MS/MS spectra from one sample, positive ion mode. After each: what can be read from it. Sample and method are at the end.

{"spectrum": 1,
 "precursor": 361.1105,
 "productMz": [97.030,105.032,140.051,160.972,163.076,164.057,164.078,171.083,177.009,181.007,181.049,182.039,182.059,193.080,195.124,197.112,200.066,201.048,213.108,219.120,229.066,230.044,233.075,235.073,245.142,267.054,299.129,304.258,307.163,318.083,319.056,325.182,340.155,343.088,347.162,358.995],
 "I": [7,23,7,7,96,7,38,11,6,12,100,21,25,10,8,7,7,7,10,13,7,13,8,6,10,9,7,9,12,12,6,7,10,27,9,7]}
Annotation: Losses from the precursor: C6H12O6 to 181.049. Small ions: 97.030 C5H5O2+. Elutes at 131 s.

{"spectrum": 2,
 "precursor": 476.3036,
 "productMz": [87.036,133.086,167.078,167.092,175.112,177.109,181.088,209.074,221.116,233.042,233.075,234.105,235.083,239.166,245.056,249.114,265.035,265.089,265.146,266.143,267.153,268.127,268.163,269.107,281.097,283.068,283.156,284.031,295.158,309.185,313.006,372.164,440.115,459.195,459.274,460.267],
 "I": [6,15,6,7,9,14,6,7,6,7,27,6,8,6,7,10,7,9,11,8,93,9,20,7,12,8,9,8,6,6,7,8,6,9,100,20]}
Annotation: Not annotated. Elutes at 160 s.

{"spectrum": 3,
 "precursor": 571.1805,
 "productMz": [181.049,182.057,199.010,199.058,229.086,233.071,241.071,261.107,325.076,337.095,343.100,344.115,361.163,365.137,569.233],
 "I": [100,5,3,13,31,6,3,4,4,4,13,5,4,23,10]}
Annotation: Tentatively COc1cc(C(=O)OCC2OC(Oc3cc(O)cc(C=Cc4ccc(O)cc4)c3)C(O)C(O)C2O)cc(OC)c1O or a related isomer (C29H30O12, [M+H]+). Class: Stilbenes. Elutes at 202 s.
Ranked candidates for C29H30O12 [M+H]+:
- COc1cc(C(=O)OCC2OC(Oc3cc(O)cc(C=Cc4ccc(O)cc4)c3)C(O)C(O)C2O)cc(OC)c1O 0.36
- COc1cc(C(=O)OCC2OC(Oc3ccc(C=Cc4cc(O)cc(O)c4)cc3)C(O)C(O)C2O)cc(OC)c1O (in silico) 0.04
- not listed 0.60
Annotated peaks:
- 181.049 C9H9O4+
- 199.058 C9H11O5+
- 229.086 C14H13O3+
- 361.163 C20H25O6+
- 365.137 C22H21O5+

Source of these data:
Source: Homo sapiens
Mass spectrometer: maXis
Preparation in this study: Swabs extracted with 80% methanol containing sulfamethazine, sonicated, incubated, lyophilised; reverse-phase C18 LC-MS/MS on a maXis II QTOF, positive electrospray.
This injection: treatment: decomposition of donor body outdoors; extract: 80% methanol; material: skin swab; method: reverse phase C18, positive ESI, maXis II; clinical group: deceased
Study: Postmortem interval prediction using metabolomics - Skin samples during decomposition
